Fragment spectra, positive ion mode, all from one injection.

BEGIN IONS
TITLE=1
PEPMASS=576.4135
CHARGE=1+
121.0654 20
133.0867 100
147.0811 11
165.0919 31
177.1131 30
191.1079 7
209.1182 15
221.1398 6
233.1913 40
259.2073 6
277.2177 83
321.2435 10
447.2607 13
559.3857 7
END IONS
Tentatively Anapoe-X-114, CC(C)(C)CC(C)(C)c1ccc(OCCOCCOCCOCCOCCOCCOCCOCCO)cc1 (C30H54O9, [M+NH4]+). Class: Benzene and substituted derivatives. Retention time: 5.9 min.
Annotated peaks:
- m/z 121.0654 C8H9O+
- m/z 133.0867 C6H13O3+
- m/z 147.0811 C10H11O+
- m/z 165.0919 C10H13O2+
- m/z 177.1131 C8H17O4+
- m/z 191.1079 C12H15O2+
- m/z 209.1182 C12H17O3+
- m/z 221.1398 C10H21O5+
- m/z 233.1913 C16H25O+
- m/z 259.2073 C18H27O+
- m/z 277.2177 C18H29O2+
- m/z 447.2607 C22H39O9+
- m/z 559.3857 C30H55O9+ loss of NH3
Structure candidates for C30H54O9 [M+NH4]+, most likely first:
- Anapoe-X-114, CC(C)(C)CC(C)(C)c1ccc(OCCOCCOCCOCCOCCOCCOCCOCCO)cc1 0.61
- other 0.39

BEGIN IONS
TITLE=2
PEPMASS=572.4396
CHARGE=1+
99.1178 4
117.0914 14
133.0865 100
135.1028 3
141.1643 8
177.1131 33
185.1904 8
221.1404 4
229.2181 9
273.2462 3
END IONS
Tentatively CCCCCCCCCCOCCOCCOCCOCCOCCOCCOCCOCCOCCO or a related isomer (C28H58O10, [M+NH4]+). Class: Organooxygen compounds. Retention time: 6.0 min.
Annotated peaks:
- m/z 99.1178 C7H15+
- m/z 117.0914 C6H13O2+
- m/z 133.0865 C6H13O3+
- m/z 141.1643 C10H21+
- m/z 177.1131 C8H17O4+
- m/z 185.1904 C12H25O+
- m/z 229.2181 C14H29O2+
Structure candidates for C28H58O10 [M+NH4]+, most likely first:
- CCCCCCCCCCOCCOCCOCCOCCOCCOCCOCCOCCOCCO 0.50
- CC(C)CCCCCCCOCCOCCOCCOCCOCCOCCOCCOCCOCCO 0.05
- other 0.45

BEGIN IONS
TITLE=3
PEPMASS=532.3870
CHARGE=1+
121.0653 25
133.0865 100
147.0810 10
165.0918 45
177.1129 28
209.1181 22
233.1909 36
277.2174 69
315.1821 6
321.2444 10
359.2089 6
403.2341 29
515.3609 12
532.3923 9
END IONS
Likely CC(C)(C)CC(C)(C)c1ccc(OCCOCCOCCOCCOCCOCCOCCO)cc1 (C28H50O8, [M+NH4]+). Class: Benzene and substituted derivatives. Retention time: 6.0 min.
Annotated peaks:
- m/z 121.0653 C8H9O+
- m/z 147.0810 C10H11O+
- m/z 165.0918 C10H13O2+
- m/z 209.1181 C12H17O3+
- m/z 233.1909 C16H25O+
- m/z 277.2174 C18H29O2+
- m/z 315.1821 C16H27O6+
- m/z 359.2089 C18H31O7+
- m/z 403.2341 C20H35O8+
- m/z 515.3609 C28H51O8+ loss of NH3
- m/z 532.3923 precursor
Structure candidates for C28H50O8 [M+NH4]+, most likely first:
- CC(C)(C)CC(C)(C)c1ccc(OCCOCCOCCOCCOCCOCCOCCO)cc1 0.74
- other 0.26

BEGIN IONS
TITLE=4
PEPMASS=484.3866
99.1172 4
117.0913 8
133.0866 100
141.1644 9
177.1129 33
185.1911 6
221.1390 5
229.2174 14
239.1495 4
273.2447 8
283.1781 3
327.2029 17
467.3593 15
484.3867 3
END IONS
Tentatively CCCCCCCCCCOCCOCCOCCOCCOCCOCCOCCO or a related isomer (C24H50O8, [M+NH4]+). Class: Organooxygen compounds. Retention time: 6.1 min.
Annotated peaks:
- m/z 117.0913 C6H13O2+
- m/z 133.0866 C6H13O3+
- m/z 141.1644 C10H21+
- m/z 177.1129 C8H17O4+
- m/z 185.1911 C12H25O+
- m/z 221.1390 C10H21O5+
- m/z 229.2174 C14H29O2+
- m/z 239.1495 C10H23O6+
- m/z 327.2029 C14H31O8+
- m/z 467.3593 C24H51O8+ loss of NH3
- m/z 484.3867 precursor
Structure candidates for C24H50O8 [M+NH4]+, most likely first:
- CCCCCCCCCCOCCOCCOCCOCCOCCOCCOCCO 0.56
- CC(C)CCCCCCCOCCOCCOCCOCCOCCOCCOCCO 0.04
- other 0.40

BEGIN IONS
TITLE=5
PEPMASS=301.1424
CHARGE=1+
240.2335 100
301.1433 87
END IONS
Tentative composition C16H22NaO4+. Retention time: 6.1 min.

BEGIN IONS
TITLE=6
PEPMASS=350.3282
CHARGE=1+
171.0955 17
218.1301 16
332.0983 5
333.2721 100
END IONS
Tentative composition C19H44NO4+. Another ion of the same compound would help confirm this. Much of the strong signal is not assigned to this ion. Retention time: 6.2 min.

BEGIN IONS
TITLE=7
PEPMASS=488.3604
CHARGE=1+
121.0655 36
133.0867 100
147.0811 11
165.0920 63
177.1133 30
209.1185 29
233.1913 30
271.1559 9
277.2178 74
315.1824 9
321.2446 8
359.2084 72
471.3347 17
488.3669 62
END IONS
Likely CC(C)(C)CC(C)(C)c1ccc(OCCOCCOCCOCCOCCOCCO)cc1 (C26H46O7, [M+NH4]+). Class: Benzene and substituted derivatives. Retention time: 6.2 min.
Annotated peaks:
- m/z 121.0655 C8H9O+
- m/z 147.0811 C10H11O+
- m/z 165.0920 C10H13O2+
- m/z 209.1185 C12H17O3+
- m/z 233.1913 C16H25O+
- m/z 271.1559 C14H23O5+
- m/z 315.1824 C16H27O6+
- m/z 359.2084 C18H31O7+
- m/z 471.3347 C26H47O7+ loss of NH3
Structure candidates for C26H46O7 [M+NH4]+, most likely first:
- CC(C)(C)CC(C)(C)c1ccc(OCCOCCOCCOCCOCCOCCO)cc1 0.73
- other 0.27

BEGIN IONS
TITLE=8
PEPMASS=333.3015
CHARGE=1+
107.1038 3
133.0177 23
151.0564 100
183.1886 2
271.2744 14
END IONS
Composition C19H41O4+; not identified further. A better scan would help confirm this. Much of the strong signal is not assigned to this ion. Retention time: 6.2 min.

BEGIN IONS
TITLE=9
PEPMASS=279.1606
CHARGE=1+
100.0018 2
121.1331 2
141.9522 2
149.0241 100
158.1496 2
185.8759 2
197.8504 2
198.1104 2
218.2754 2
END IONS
Ion C16H23O4+, likely [M+H]+ of C16H22O4; structure open. Class: Benzene and substituted derivatives. Retention time: 6.2 min.
Annotated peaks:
- m/z 149.0241 C8H5O3+
Structure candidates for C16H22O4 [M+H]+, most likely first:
- Diisobutyl phthalate, CC(C)COC(=O)c1ccccc1C(=O)OCC(C)C 0.30
- Dibutyl phthalate, CCCCOC(=O)c1ccccc1C(=O)OCCCC 0.05
- Octyl hydrogen phthalate, CCCCCCCCOC(=O)c1ccccc1C(=O)O 0.05
- other 0.60

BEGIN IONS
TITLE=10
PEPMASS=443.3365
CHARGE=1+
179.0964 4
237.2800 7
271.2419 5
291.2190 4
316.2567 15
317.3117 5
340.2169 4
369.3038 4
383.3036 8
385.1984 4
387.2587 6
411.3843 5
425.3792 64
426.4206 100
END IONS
Tentative composition C23H48NaO6+. Another ion of the same compound would help confirm this. Much of the strong signal is not assigned to this ion. Retention time: 6.2 min.

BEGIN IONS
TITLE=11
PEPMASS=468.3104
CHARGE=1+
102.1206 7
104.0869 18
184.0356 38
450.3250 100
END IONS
Tentative composition C22H47NO7P+. Much of the strong signal is not assigned to this ion. Retention time: 6.3 min.

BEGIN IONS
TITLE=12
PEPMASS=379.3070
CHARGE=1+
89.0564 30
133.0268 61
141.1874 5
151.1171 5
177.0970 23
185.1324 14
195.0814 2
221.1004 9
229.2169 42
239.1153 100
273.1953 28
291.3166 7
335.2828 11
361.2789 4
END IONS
Composition C20H43O6+; not identified further. A better scan would help confirm this. Much of the strong signal is not assigned to this ion. Retention time: 6.4 min.

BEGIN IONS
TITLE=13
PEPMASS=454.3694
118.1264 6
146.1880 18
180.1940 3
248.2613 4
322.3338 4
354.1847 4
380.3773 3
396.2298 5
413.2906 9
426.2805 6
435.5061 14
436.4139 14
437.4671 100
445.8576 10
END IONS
Tentative composition C30H48NO2+. A better scan would help confirm this. Much of the strong signal is not assigned to this ion. Retention time: 6.4 min.

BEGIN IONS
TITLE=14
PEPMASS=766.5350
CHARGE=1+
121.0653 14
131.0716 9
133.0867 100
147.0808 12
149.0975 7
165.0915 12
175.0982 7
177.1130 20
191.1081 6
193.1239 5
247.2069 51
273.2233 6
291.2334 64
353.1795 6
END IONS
Tentatively CCCCCCCCCc1ccc(OCCOCCOCCOCCOCCOCCOCCOCCOCCOCCOCCOCCO)cc1 or a related isomer (C39H72O13, [M+NH4]+). Retention time: 6.5 min.
Annotated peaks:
- m/z 121.0653 C8H9O+
- m/z 131.0716 C6H11O3+
- m/z 133.0867 C6H13O3+
- m/z 147.0808 C10H11O+
- m/z 149.0975 C10H13O+
- m/z 165.0915 C10H13O2+
- m/z 175.0982 C8H15O4+
- m/z 177.1130 C8H17O4+
- m/z 191.1081 C12H15O2+
- m/z 193.1239 C12H17O2+
- m/z 247.2069 C17H27O+
- m/z 273.2233 C19H29O+
- m/z 291.2334 C19H31O2+
Structure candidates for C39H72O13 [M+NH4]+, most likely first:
- CCCCCCCCCc1ccc(OCCOCCOCCOCCOCCOCCOCCOCCOCCOCCOCCOCCO)cc1 0.36
- CCC(C)CCC(CC)c1ccc(OCCOCCOCCOCCOCCOCCOCCOCCOCCOCCOCCOCCO)cc1 0.04
- CCCCCCC(C)(C)c1ccc(OCCOCCOCCOCCOCCOCCOCCOCCOCCOCCOCCOCCO)cc1 0.03
- other 0.57

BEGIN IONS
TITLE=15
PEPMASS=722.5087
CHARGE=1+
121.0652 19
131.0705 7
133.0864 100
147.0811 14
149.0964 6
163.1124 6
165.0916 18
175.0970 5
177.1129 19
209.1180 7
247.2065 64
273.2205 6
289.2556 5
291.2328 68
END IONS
Tentatively CCCCCCCCCc1ccc(OCCOCCOCCOCCOCCOCCOCCOCCOCCOCCOCCO)cc1 or a related isomer (C37H68O12, [M+NH4]+). Retention time: 6.5 min.
Annotated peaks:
- m/z 121.0652 C8H9O+
- m/z 131.0705 C6H11O3+
- m/z 133.0864 C6H13O3+
- m/z 147.0811 C10H11O+
- m/z 149.0964 C10H13O+
- m/z 163.1124 C11H15O+
- m/z 165.0916 C10H13O2+
- m/z 175.0970 C8H15O4+
- m/z 177.1129 C8H17O4+
- m/z 209.1180 C12H17O3+
- m/z 247.2065 C17H27O+
- m/z 291.2328 C19H31O2+
Structure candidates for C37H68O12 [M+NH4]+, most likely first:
- CCCCCCCCCc1ccc(OCCOCCOCCOCCOCCOCCOCCOCCOCCOCCOCCO)cc1 0.39
- CCCCCCC(C)(C)c1ccc(OCCOCCOCCOCCOCCOCCOCCOCCOCCOCCOCCO)cc1 0.05
- CCC(C)CCC(CC)c1ccc(OCCOCCOCCOCCOCCOCCOCCOCCOCCOCCOCCO)cc1 0.05
- CCCCCC(C)(CC)c1ccc(OCCOCCOCCOCCOCCOCCOCCOCCOCCOCCOCCO)cc1 0.04
- other 0.47

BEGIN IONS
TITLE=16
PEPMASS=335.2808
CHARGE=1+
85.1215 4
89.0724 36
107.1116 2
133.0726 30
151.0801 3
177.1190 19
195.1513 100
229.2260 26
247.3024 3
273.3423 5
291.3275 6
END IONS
Composition C18H39O5+; not identified further. A better scan would help confirm this. Much of the strong signal is not assigned to this ion. Retention time: 6.5 min.

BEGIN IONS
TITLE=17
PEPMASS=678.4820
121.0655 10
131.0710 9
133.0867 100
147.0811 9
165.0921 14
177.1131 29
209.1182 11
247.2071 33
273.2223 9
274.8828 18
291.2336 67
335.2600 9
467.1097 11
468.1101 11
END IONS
Tentatively CCCCCCCCCc1ccc(OCCOCCOCCOCCOCCOCCOCCOCCOCCOCCO)cc1 or a related isomer (C35H64O11, [M+NH4]+). Class: Phenol ethers. Retention time: 6.5 min.
Annotated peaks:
- m/z 121.0655 C8H9O+
- m/z 131.0710 C6H11O3+
- m/z 133.0867 C6H13O3+
- m/z 147.0811 C10H11O+
- m/z 165.0921 C10H13O2+
- m/z 177.1131 C8H17O4+
- m/z 209.1182 C12H17O3+
- m/z 247.2071 C17H27O+
- m/z 273.2223 C19H29O+
- m/z 291.2336 C19H31O2+
- m/z 335.2600 C21H35O3+
Structure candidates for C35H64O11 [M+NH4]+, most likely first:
- CCCCCCCCCc1ccc(OCCOCCOCCOCCOCCOCCOCCOCCOCCOCCO)cc1 0.34
- CC(C)CC(C)CC(C)c1ccc(OCCOCCOCCOCCOCCOCCOCCOCCOCCOCCO)cc1 0.06
- CCC(C)CCC(CC)c1ccc(OCCOCCOCCOCCOCCOCCOCCOCCOCCOCCO)cc1 0.06
- CCCCCCC(C)(C)c1ccc(OCCOCCOCCOCCOCCOCCOCCOCCOCCOCCO)cc1 0.04
- CC(C)CCCCCCc1ccc(OCCOCCOCCOCCOCCOCCOCCOCCOCCOCCO)cc1 0.03
- other 0.47

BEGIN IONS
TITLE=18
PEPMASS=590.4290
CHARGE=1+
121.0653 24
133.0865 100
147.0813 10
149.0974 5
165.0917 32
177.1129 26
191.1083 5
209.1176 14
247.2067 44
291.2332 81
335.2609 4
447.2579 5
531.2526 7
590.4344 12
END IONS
Tentatively CCCCCCCCCc1ccc(OCCOCCOCCOCCOCCOCCOCCOCCO)cc1 or a related isomer (C31H56O9, [M+NH4]+). Class: Phenol ethers. Retention time: 6.7 min.
Annotated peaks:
- m/z 121.0653 C8H9O+
- m/z 147.0813 C10H11O+
- m/z 149.0974 C10H13O+
- m/z 165.0917 C10H13O2+
- m/z 191.1083 C12H15O2+
- m/z 209.1176 C12H17O3+
- m/z 247.2067 C17H27O+
- m/z 291.2332 C19H31O2+
- m/z 590.4344 precursor
Structure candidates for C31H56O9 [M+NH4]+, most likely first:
- CCCCCCCCCc1ccc(OCCOCCOCCOCCOCCOCCOCCOCCO)cc1 0.40
- CCCCCCC(C)(C)c1ccc(OCCOCCOCCOCCOCCOCCOCCOCCO)cc1 0.08
- CCCCC(CCCC)c1ccc(OCCOCCOCCOCCOCCOCCOCCOCCO)cc1 0.04
- CCC(C)CCC(CC)c1ccc(OCCOCCOCCOCCOCCOCCOCCOCCO)cc1 0.04
- other 0.44

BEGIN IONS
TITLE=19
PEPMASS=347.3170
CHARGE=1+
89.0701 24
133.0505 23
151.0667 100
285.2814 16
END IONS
Composition C20H43O4+; not identified further. A better scan would help confirm this. Much of the strong signal is not assigned to this ion. Retention time: 6.7 min.

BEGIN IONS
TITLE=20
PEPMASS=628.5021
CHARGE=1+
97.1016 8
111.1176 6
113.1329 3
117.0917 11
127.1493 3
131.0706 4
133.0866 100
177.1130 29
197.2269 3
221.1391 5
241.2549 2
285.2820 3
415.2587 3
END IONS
Tentatively CCCCCCCCCCCCCCOCCOCCOCCOCCOCCOCCOCCOCCOCCO or a related isomer (C32H66O10, [M+NH4]+). Retention time: 6.8 min.
Annotated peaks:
- m/z 97.1016 C7H13+
- m/z 111.1176 C8H15+
- m/z 117.0917 C6H13O2+
- m/z 131.0706 C6H11O3+
- m/z 133.0866 C6H13O3+
- m/z 177.1130 C8H17O4+
- m/z 221.1391 C10H21O5+
Structure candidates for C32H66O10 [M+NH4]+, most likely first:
- CCCCCCCCCCCCCCOCCOCCOCCOCCOCCOCCOCCOCCOCCO 0.31
- other 0.69

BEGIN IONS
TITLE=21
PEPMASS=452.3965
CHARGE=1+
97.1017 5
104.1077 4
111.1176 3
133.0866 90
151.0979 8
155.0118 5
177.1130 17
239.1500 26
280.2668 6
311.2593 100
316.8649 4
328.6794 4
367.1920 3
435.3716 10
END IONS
Composition C24H54NO6+; not identified further. Retention time: 6.8 min.
Annotated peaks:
- m/z 97.1017 C7H13+
- m/z 151.0979 C6H15O4+
- m/z 239.1500 C10H23O6+

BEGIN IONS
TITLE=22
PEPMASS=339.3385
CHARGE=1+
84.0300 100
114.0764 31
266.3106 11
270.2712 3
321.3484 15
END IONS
Composition C21H43N2O+; not identified further. A better scan would help confirm this. Much of the strong signal is not assigned to this ion. Retention time: 6.8 min.

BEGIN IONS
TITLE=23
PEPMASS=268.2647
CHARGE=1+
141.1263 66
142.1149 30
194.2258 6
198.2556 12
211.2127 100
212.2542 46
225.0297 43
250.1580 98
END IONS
Tentative composition C17H34NO+. A better scan would help confirm this. Much of the strong signal is not assigned to this ion. Retention time: 6.9 min.

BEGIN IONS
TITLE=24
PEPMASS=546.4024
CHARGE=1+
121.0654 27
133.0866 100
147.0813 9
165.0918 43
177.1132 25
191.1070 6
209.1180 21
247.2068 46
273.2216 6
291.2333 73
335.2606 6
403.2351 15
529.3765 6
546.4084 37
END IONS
Tentatively CCCCCCCCCc1ccc(OCCOCCOCCOCCOCCOCCOCCO)cc1 or a related isomer (C29H52O8, [M+NH4]+). Retention time: 6.9 min.
Annotated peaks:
- m/z 121.0654 C8H9O+
- m/z 147.0813 C10H11O+
- m/z 165.0918 C10H13O2+
- m/z 191.1070 C12H15O2+
- m/z 209.1180 C12H17O3+
- m/z 247.2068 C17H27O+
- m/z 273.2216 C19H29O+
- m/z 291.2333 C19H31O2+
- m/z 403.2351 C20H35O8+
- m/z 529.3765 C29H53O8+ loss of NH3
- m/z 546.4084 precursor
Structure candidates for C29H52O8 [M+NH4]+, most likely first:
- CCCCCCCCCc1ccc(OCCOCCOCCOCCOCCOCCOCCO)cc1 0.21
- CCCCCCC(C)(C)c1ccc(OCCOCCOCCOCCOCCOCCOCCO)cc1 0.17
- other 0.62

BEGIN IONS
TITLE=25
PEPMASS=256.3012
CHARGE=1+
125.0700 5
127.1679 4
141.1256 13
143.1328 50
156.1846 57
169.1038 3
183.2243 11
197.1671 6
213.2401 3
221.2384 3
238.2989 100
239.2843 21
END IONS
Tentative composition C17H38N+. A better scan would help confirm this. Much of the strong signal is not assigned to this ion. Retention time: 6.9 min.

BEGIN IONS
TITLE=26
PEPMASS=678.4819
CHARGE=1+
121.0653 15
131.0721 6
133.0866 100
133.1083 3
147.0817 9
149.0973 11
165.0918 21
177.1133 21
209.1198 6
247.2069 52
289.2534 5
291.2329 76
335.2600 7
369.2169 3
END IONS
Tentatively CCCCCCCCCc1ccc(OCCOCCOCCOCCOCCOCCOCCOCCOCCOCCO)cc1 or a related isomer (C35H64O11, [M+NH4]+). Retention time: 6.9 min.
Annotated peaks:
- m/z 121.0653 C8H9O+
- m/z 133.0866 C6H13O3+
- m/z 147.0817 C10H11O+
- m/z 149.0973 C10H13O+
- m/z 165.0918 C10H13O2+
- m/z 177.1133 C8H17O4+
- m/z 247.2069 C17H27O+
- m/z 289.2534 C20H33O+
- m/z 291.2329 C19H31O2+
- m/z 335.2600 C21H35O3+
Structure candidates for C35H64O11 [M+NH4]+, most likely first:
- CCCCCCCCCc1ccc(OCCOCCOCCOCCOCCOCCOCCOCCOCCOCCO)cc1 0.34
- CC(C)CC(C)CC(C)c1ccc(OCCOCCOCCOCCOCCOCCOCCOCCOCCOCCO)cc1 0.06
- CCC(C)CCC(CC)c1ccc(OCCOCCOCCOCCOCCOCCOCCOCCOCCOCCO)cc1 0.06
- CCCCCCC(C)(C)c1ccc(OCCOCCOCCOCCOCCOCCOCCOCCOCCOCCO)cc1 0.04
- CC(C)CCCCCCc1ccc(OCCOCCOCCOCCOCCOCCOCCOCCOCCOCCO)cc1 0.03
- other 0.47

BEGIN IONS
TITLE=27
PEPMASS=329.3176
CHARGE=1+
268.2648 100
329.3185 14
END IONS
Composition C19H41N2O2+; not identified further. A better scan would help confirm this. Retention time: 7.0 min.
Annotated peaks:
- m/z 268.2648 C17H34NO+ loss of C2H7NO
- m/z 329.3185 precursor
Structure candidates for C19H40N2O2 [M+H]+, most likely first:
- N,N-dimethyl-3-(tetradecanoylamino)propan-1-amine oxide, CCCCCCCCCCCCCC(=O)NCCC[N+](C)(C)[O-] 0.30
- N-[2-(2-hydroxyethylamino)ethyl]pentadecanamide, CCCCCCCCCCCCCCC(=O)NCCNCCO 0.03
- other 0.67

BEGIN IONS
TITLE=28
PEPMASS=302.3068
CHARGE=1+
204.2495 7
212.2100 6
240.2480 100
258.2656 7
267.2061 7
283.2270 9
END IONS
Composition C18H40NO2+; not identified further. Much of the strong signal is not assigned to this ion. Retention time: 7.0 min.

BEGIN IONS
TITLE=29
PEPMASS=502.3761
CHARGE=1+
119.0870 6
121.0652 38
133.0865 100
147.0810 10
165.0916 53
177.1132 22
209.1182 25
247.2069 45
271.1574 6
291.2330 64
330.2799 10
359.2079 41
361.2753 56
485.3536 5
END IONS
Tentatively CCCCCCCCCc1ccc(OCCOCCOCCOCCOCCOCCO)cc1 or a related isomer (C27H48O7, [M+NH4]+). Retention time: 7.1 min.
Annotated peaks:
- m/z 119.0870 C9H11+
- m/z 121.0652 C8H9O+
- m/z 147.0810 C10H11O+
- m/z 165.0916 C10H13O2+
- m/z 209.1182 C12H17O3+
- m/z 247.2069 C17H27O+
- m/z 359.2079 C18H31O7+
Structure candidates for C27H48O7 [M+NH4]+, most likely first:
- CCCCCCCCCc1ccc(OCCOCCOCCOCCOCCOCCO)cc1 0.21
- CCCCCCC(C)(C)c1ccc(OCCOCCOCCOCCOCCOCCO)cc1 0.09
- other 0.70

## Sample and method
Organism or sample type: Homo sapiens
Instrument: LTQ Orbitrap Velos
Strain: HEK293T
Treatment: viral protein orf10 plasmid
Time: 48 h
Material: cells
Dataset: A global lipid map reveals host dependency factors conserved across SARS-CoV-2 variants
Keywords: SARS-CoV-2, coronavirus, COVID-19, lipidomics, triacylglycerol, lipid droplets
